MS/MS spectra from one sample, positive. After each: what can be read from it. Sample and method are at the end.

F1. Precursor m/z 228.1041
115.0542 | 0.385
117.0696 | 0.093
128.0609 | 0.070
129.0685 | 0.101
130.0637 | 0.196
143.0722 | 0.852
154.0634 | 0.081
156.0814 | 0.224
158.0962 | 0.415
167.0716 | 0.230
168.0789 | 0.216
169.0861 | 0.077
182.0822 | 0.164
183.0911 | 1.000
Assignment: No formula scored well. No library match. It comes off at 2.5 min.

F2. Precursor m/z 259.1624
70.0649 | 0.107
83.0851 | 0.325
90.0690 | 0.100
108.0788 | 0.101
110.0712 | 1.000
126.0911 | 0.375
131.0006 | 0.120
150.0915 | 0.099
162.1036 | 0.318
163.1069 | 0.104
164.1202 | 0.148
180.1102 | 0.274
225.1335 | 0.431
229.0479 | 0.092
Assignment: No formula scored well. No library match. It comes off at 3.6 min.

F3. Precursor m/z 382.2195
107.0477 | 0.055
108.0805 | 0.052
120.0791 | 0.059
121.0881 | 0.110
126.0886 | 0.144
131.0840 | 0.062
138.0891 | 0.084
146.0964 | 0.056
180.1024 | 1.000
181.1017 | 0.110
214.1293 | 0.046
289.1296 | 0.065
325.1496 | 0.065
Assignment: Small ions: 146.0964 C10H12N+, 108.0805 C7H10N+. No formula scored well. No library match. It comes off at 3.7 min.

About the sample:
Organism or sample type: Homo sapiens
Acquired on: maXis
Preparation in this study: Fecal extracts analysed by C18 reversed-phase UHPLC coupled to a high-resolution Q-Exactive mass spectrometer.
Study design: Untargeted metabolomics of human fecal samples from people with inflammatory bowel disease (Crohn's disease, ulcerative colitis) and healthy people, to relate metabolite profiles to disease group and severity. Runs include extraction blanks, no-injection blanks and standard mixes.
Material: feces
Clinical group: healthy
Title: IBD Severity Part 2 Human Samples
MassIVE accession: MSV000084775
